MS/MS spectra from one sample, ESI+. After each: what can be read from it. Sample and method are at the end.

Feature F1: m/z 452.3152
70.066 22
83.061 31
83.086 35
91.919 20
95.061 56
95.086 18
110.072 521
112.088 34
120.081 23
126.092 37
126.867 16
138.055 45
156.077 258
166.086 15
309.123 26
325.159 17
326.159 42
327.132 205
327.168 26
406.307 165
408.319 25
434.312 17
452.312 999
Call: By mass alone: 156.077 C6H10N3O2+, 138.055 C7H8NO2+, 126.092 C7H12NO+, 110.072 C5H8N3+, 95.061 C5H7N2+, 83.086 C6H11+, 83.061 C4H7N2+. No confident formula. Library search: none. Observed at 3.5 min.

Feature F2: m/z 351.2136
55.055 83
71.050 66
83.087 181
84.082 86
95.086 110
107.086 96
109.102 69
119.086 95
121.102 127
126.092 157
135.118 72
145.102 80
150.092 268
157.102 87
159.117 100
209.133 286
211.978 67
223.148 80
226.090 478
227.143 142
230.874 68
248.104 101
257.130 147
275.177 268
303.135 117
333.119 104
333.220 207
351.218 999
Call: By mass alone: 159.117 C12H15+, 157.102 C12H13+, 150.092 C9H12NO+, 145.102 C11H13+, 135.118 C10H15+, 126.092 C7H12NO+, 121.102 C9H13+, 119.086 C9H11+, 109.102 C8H13+, 107.086 C8H11+, 95.086 C7H11+, 84.082 C5H10N+. No confident formula. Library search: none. Observed at 3.5 min.

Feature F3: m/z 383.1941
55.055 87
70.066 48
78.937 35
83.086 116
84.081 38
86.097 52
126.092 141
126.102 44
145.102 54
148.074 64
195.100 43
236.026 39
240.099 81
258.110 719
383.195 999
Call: By mass alone: 145.102 C11H13+, 126.092 C7H12NO+, 86.097 C5H12N+, 84.081 C5H10N+, 83.086 C6H11+, 70.066 C4H8N+. No confident formula. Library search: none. Observed at 3.6 min.

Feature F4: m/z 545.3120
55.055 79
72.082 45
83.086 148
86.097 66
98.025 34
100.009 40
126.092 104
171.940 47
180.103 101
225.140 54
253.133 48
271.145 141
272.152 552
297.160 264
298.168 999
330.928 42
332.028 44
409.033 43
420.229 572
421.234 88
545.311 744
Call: By mass alone: 126.092 C7H12NO+, 83.086 C6H11+, 55.055 C4H7+. No confident formula. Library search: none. Observed at 3.6 min.

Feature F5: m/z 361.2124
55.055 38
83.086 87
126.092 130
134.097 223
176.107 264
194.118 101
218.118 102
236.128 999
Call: Formula candidates: C20H29N2O4+, score 0.87. Top candidate: [M+H]+ of C20H28N2O4. Under C20H29N2O4+: peaks explained: 236.128 C13H18NO3+, 218.118 C13H16NO2+, 194.118 C11H16NO2+, 176.107 C11H14NO+, 134.097 C9H12N+, 126.092 C7H12NO+, 83.086 C6H11+. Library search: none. Observed at 3.6 min.

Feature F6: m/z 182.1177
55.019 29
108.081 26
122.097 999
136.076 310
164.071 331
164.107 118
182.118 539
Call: Ion C10H16NO2+, likely [M+H]+ of C10H15NO2; structure open. Estimated probability 0.79. Observed at 3.6 min.
Annotated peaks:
  122.097 = C8H12N+ loss of C2H4O2
  136.076 = C8H10NO+ loss of C2H6O
  164.107 = C10H14NO+ loss of H2O
  182.118 = C10H16NO2+ (precursor)

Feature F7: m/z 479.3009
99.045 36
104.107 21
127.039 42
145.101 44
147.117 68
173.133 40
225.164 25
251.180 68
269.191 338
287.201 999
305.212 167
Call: Ion C27H43O7+, likely [M+H]+ of C27H42O7; structure open. Likely class: Steroids and steroid derivatives. Estimated probability 0.85. Observed at 3.7 min.
Annotated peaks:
  127.039 = C6H7O3+
  145.101 = C11H13+
  147.117 = C11H15+
  173.133 = C13H17+
  251.180 = C19H23+
  269.191 = C19H25O+
  287.201 = C19H27O2+
  305.212 = C19H29O3+

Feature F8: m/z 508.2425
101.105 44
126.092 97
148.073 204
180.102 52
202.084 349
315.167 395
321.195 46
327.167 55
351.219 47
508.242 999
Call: Ion C26H35N3NaO6+, likely [M+Na]+ of C26H35N3O6; structure open. This ion alone may not settle the call. Estimated probability 0.72. Observed at 3.7 min.
Annotated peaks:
  126.092 = C7H12NO+
  148.073 = C7H11NNaO+
  180.102 = C10H14NO2+
  321.195 = C19H26N2NaO+
  351.219 = C20H31O5+
  508.242 = C26H35N3NaO6+ (precursor)

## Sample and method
Organism: Homo sapiens
Mass spectrometer: Q Exactive
This injection: extract: methanol-water (1:1); material: feces; treatment: anti-inflammatory diet; method: C18 reverse phase, ESI positive, Q Exactive; clinical group: rheumatoid arthritis; time: visit T3
Title: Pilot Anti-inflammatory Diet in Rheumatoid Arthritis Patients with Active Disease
